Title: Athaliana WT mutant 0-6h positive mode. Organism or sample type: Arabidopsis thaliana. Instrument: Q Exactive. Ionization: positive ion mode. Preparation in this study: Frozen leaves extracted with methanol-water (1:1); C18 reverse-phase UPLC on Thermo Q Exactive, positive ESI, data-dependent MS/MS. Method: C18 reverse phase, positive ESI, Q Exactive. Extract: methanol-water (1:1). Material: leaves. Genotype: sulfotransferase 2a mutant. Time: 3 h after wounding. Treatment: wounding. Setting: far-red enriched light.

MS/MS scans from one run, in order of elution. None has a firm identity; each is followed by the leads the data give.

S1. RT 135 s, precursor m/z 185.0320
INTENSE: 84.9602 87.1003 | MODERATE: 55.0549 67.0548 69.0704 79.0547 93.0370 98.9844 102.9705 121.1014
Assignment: Tentative composition C5H10KN2O3+. This ion alone may not settle the call. Much of the strong signal is not assigned to this ion.

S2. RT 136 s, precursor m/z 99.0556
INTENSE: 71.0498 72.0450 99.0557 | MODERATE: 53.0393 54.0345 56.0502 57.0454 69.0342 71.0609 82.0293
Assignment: C4H7N2O+; most likely C4H6N2O as [M+H]+. No structure assigned. Confidence 0.87.
Peak assignments: 54.0345 C3H4N+ (loss of CH3NO); 56.0502 C3H6N+ (loss of HNCO); 57.0454 C2H5N2+ (loss of C2H2O); 71.0609 C3H7N2+ (loss of CO); 72.0450 C3H6NO+ (loss of HCN); 82.0293 C4H4NO+ (loss of NH3); 99.0557 C4H7N2O+ (precursor)
Chance of each structure for C4H6N2O [M+H]+: 4H-1,4-oxazin-3-amine, NC1=COC=CN1 0.05; 3-Amino-5-methylisoxazole, Cc1cc(N)no1 0.05; something else 0.90

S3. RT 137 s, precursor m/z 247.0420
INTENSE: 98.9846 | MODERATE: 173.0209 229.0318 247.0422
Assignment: C7H12NaO8+; most likely C7H12O8 as [M+Na]+. No structure assigned. This scan alone may not settle the call. Confidence 0.79.
Peak assignments: 229.0318 C7H10NaO7+ (loss of H2O); 247.0422 C7H12NaO8+ (precursor)
Chance of each structure for C7H12O8 [M+Na]+: 2,3,4,5,6-pentahydroxy-7-oxoheptanoic acid, O=CC(O)C(O)C(O)C(O)C(O)C(=O)O 0.06; 2,3-dihydroxy-3-(3,4,5-trihydroxyoxolan-2-yl)propanoic acid, O=C(O)C(O)C(O)C1OC(O)C(O)C1O 0.05; 2,3,4,5-tetrahydroxyheptanedioic acid, O=C(O)CC(O)C(O)C(O)C(O)C(=O)O 0.03; something else 0.86

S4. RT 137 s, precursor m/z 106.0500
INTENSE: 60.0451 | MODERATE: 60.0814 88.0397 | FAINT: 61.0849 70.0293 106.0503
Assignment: [M+H]+ of C3H7NO3, probably SERINE, NC(CO)C(=O)O. Confidence 0.74.
Peak assignments: 60.0451 C2H6NO+ (loss of CH2O2); 88.0397 C3H6NO2+ (loss of H2O); 106.0503 C3H8NO3+ (precursor)
Chance of each structure for C3H7NO3 [M+H]+: SERINE, NC(CO)C(=O)O 0.74; something else 0.26

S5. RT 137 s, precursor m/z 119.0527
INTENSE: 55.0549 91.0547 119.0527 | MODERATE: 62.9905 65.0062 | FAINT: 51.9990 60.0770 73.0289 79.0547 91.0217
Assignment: C5H11OS+; most likely C5H10OS as [M+H]+. No structure assigned.

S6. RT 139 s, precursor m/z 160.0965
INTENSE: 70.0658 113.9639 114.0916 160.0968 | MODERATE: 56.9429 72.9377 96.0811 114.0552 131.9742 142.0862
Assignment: C7H14NO3+; most likely C7H13NO3 as [M+H]+. No structure assigned. Confidence 0.88.
Peak assignments: 70.0658 C4H8N+ (loss of C3H6O3); 96.0811 C6H10N+ (loss of CH2O2 + H2O); 114.0552 C5H8NO2+ (loss of C2H6O); 114.0916 C6H12NO+ (loss of CH2O2); 142.0862 C7H12NO2+ (loss of H2O); 160.0968 C7H14NO3+ (precursor)
Chance of each structure for C7H13NO3 [M+H]+: Medicanine, O=C(O)C1CCN1CCCO 0.41; 1-(2-hydroxyethyl)pyrrolidine-2-carboxylic acid, O=C(O)C1CCCN1CCO 0.06; 1-(1-hydroxyethyl)pyrrolidine-2-carboxylic acid, CC(O)N1CCCC1C(=O)O 0.05; something else 0.48

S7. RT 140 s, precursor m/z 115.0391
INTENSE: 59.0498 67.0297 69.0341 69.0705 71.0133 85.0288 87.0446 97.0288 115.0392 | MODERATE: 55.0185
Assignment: Neutral losses: H2O to 97.0288, CO to 87.0446, CH2O to 85.0288, CH2O2 to 69.0341. Fragments with one fitting formula: 97.0288 C5H5O2+, 87.0446 C4H7O2+, 85.0288 C4H5O2+, 71.0133 C3H3O2+, 69.0341 C4H5O+, 67.0297 C3H3N2+, 59.0498 C3H7O+, 55.0185 C3H3O+.

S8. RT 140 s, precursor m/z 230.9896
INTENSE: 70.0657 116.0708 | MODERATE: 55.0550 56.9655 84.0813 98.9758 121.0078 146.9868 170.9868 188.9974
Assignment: No annotation.

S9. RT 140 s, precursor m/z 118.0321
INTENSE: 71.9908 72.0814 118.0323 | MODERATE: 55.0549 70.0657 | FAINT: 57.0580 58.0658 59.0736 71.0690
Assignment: Neutral losses: C2H6O to 71.9908. Fragments with one fitting formula: 70.0657 C4H8N+, 55.0549 C4H7+.

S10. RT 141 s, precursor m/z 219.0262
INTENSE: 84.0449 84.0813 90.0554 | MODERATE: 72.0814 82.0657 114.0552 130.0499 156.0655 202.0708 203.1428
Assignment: Fragments with one fitting formula: 130.0499 C5H8NO3+.

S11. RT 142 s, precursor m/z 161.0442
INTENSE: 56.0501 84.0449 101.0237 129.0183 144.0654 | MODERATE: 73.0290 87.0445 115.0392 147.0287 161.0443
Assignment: C6H9O5+; most likely C6H8O5 as [M+H]+. No structure assigned. Confidence 0.83.
Peak assignments: 73.0290 C3H5O2+ (loss of C3H4O3); 87.0445 C4H7O2+ (loss of C2H2O3); 101.0237 C4H5O3+ (loss of C2H4O2); 115.0392 C5H7O3+ (loss of CH2O2); 129.0183 C5H5O4+ (loss of CH4O); 147.0287 C5H7O5+ (loss of CH2); 161.0443 C6H9O5+ (precursor)
Chance of each structure for C6H8O5 [M+H]+: 2-hydroxy-3,4-dimethoxy-2H-furan-5-one, COC1=C(OC)C(O)OC1=O 0.08; COC1=C(O)C(=O)OC1OC (in silico) 0.05; something else 0.87

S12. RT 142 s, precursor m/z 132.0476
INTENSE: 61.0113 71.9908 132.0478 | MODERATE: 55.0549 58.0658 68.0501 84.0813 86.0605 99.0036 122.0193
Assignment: C5H10NOS+; most likely C5H9NOS as [M+H]+. No structure assigned. Confidence 0.73.
Peak assignments: 55.0549 C4H7+ (loss of CH3NOS); 58.0658 C3H8N+ (loss of C2H2OS); 61.0113 C2H5S+ (loss of C3H5NO); 68.0501 C4H6N+ (loss of CH4OS); 71.9908 C2H2NS+ (loss of C3H8O); 84.0813 C5H10N+ (loss of OS); 86.0605 C4H8NO+ (loss of CH2S); 132.0478 C5H10NOS+ (precursor)
Chance of each structure for C5H9NOS [M+H]+: 3-cyanopropyl-methyl-oxidosulfanium, C[S+]([O-])CCCC#N 0.19; something else 0.81

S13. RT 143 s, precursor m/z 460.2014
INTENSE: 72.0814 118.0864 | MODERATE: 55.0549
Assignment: Fragments with one fitting formula: 118.0864 C5H12NO2+, 72.0814 C4H10N+, 55.0549 C4H7+. Candidate ion formulas, none certain: C17H34NO13+, score 0.86.

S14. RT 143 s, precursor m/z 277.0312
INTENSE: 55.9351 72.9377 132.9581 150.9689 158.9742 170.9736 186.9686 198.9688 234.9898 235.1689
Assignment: Reads as inorganic or metal-containing ion. Confidence 0.65.

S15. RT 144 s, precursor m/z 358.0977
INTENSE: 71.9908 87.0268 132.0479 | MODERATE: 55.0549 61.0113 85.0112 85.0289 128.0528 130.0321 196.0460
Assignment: Tentatively CS(=O)CCCCC(=NO)SC1OC(CO)C(O)C(O)C1O or a related isomer (C12H23NO7S2, [M+H]+). Likely class: Organooxygen compounds. Confidence 0.55.
Peak assignments: 55.0549 C4H7+; 61.0113 C2H5S+; 71.9908 C2H2NS+; 85.0112 C4H5S+; 85.0289 C4H5O2+; 87.0268 C4H7S+; 128.0528 C6H10NS+; 130.0321 C5H8NOS+; 132.0479 C5H10NOS+
Chance of each structure for C12H23NO7S2 [M+H]+: CS(=O)CCCCC(=NO)SC1OC(CO)C(O)C(O)C1O 0.41; something else 0.59

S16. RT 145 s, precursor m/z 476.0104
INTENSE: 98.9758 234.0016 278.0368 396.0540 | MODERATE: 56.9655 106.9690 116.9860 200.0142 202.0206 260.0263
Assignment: Tentatively Glucoraphanin, C[S+]([O-])CCCCC(=NOS(=O)(=O)O)SC1OC(CO)C(O)C(O)C1O or a related isomer (C12H23NO10S3, [M+K]+). This scan alone may not settle the call. Confidence 0.64.
Peak assignments: 98.9758 H3O4S+; 200.0142 C6H11KNO2S+; 234.0016 C5H9KNO7+; 260.0263 C6H14NO6S2+; 278.0368 C6H16NO7S2+
Chance of each structure for C12H23NO10S3 [M+K]+: Glucoraphanin, C[S+]([O-])CCCCC(=NOS(=O)(=O)O)SC1OC(CO)C(O)C(O)C1O 0.39; something else 0.61

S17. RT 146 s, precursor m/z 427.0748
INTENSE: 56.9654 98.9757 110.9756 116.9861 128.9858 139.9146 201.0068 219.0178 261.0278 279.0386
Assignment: Likely calcium adduct ion: CaC10H26NO12Cl+. Confidence 0.52.

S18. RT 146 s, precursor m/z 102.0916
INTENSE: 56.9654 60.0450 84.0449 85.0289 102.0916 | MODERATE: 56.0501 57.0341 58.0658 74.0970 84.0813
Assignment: Tentative composition C5H12NO+. Confidence 0.87.
Peak assignments: 56.0501 C3H6N+ (loss of C2H6O); 57.0341 C3H5O+ (loss of C2H7N); 58.0658 C3H8N+ (loss of C2H4O); 60.0450 C2H6NO+ (loss of C3H6); 74.0970 C4H12N+ (loss of CO); 84.0813 C5H10N+ (loss of H2O); 102.0916 C5H12NO+ (precursor)

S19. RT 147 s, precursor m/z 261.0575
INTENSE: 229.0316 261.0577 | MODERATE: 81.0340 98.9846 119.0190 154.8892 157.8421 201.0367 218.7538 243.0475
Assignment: Ion formula C8H14NaO8+; adduct and structure open. This scan alone may not settle the call.

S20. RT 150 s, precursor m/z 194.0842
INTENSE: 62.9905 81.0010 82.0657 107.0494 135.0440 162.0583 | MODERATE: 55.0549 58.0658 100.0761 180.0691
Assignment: C7H16NO3S+; most likely C7H15NO3S as [M+H]+. No structure assigned. Confidence 0.84.
Peak assignments: 55.0549 C4H7+; 58.0658 C3H8N+; 62.9905 CH3OS+; 81.0010 CH5O2S+; 82.0657 C5H8N+; 100.0761 C5H10NO+ (loss of C2H6O2S); 107.0494 C7H7O+ (loss of H9NO2S); 162.0583 C6H12NO2S+ (loss of CH4O); 180.0691 C6H14NO3S+ (loss of CH2)

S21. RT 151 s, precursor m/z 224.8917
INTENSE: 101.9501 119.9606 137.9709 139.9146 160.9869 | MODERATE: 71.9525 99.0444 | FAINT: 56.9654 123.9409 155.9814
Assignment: Reads as inorganic or metal-containing ion. Confidence 0.80.

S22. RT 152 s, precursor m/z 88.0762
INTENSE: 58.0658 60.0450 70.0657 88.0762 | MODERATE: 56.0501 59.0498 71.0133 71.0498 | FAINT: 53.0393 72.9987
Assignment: C4H10NO+; most likely C4H9NO as [M+H]+. No structure assigned. Confidence 0.89.
Peak assignments: 56.0501 C3H6N+ (loss of CH4O); 58.0658 C3H8N+ (loss of CH2O); 59.0498 C3H7O+ (loss of CH3N); 60.0450 C2H6NO+ (loss of C2H4); 70.0657 C4H8N+ (loss of H2O); 71.0498 C4H7O+ (loss of NH3); 88.0762 C4H10NO+ (precursor)
Chance of each structure for C4H9NO [M+H]+: N-ethylacetamide, CCNC(C)=O 0.40; 3-methylazetidin-2-ol, CC1CNC1O 0.06; 1-methylazetidin-2-ol, CN1CCC1O 0.06; 2-methylazetidin-2-ol, CC1(O)CCN1 0.04; something else 0.44

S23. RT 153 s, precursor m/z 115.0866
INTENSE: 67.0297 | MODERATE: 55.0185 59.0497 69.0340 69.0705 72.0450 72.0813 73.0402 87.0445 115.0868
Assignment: C5H11N2O+; most likely C5H10N2O as [M+H]+. No structure assigned. Confidence 0.88.
Peak assignments: 55.0185 C3H3O+ (loss of C2H8N2); 59.0497 C3H7O+ (loss of C2H4N2); 67.0297 C3H3N2+ (loss of C2H8O); 72.0450 C3H6NO+ (loss of C2H5N); 72.0813 C4H10N+ (loss of HNCO); 73.0402 C2H5N2O+ (loss of C3H6); 115.0868 C5H11N2O+ (precursor)
Chance of each structure for C5H10N2O [M+H]+: N-Nitrosopiperidine (NPIP), O=NN1CCCCC1 0.12; something else 0.88

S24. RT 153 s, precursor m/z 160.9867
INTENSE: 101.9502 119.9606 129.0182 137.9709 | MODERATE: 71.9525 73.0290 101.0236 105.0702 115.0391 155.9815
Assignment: Reads as metal adduct ion. Confidence 0.66.

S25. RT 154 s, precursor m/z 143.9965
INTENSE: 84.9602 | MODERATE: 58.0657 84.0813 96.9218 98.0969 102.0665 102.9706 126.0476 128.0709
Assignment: Reads as inorganic or metal-containing ion. This scan alone may not settle the call. Confidence 0.78.

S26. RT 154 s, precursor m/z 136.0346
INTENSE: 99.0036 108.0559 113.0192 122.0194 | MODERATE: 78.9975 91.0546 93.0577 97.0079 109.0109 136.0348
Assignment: Fragments with one fitting formula: 91.0546 C7H7+.

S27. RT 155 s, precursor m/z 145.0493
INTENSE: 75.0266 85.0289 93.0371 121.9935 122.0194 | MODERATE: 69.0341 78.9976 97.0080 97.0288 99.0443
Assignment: Ion formula C6H9O4+; adduct and structure open. Much of the strong signal is not assigned to this ion.

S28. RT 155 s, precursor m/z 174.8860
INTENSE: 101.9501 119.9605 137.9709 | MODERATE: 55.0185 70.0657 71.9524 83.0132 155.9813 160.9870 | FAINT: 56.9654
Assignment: No annotation.

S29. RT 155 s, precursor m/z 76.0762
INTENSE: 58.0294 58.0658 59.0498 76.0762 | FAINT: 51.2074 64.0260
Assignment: C3H10NO+; most likely C3H9NO as [M+H]+. No structure assigned. Confidence 0.86.
Peak assignments: 58.0658 C3H8N+ (loss of H2O); 59.0498 C3H7O+ (loss of NH3); 76.0762 C3H10NO+ (precursor)
Chance of each structure for C3H9NO [M+H]+: 1-Amino-2-propanol, CC(O)CN 0.16; Alaninol, CC(N)CO 0.10; Trimethylamine N-oxide, C[N+](C)(C)[O-] 0.08; 3-Amino-1-propanol, NCCCO 0.04; something else 0.62

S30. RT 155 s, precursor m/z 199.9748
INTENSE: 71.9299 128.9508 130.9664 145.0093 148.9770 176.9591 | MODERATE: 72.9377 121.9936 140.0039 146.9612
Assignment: Reads as inorganic or metal-containing ion. Confidence 0.80.
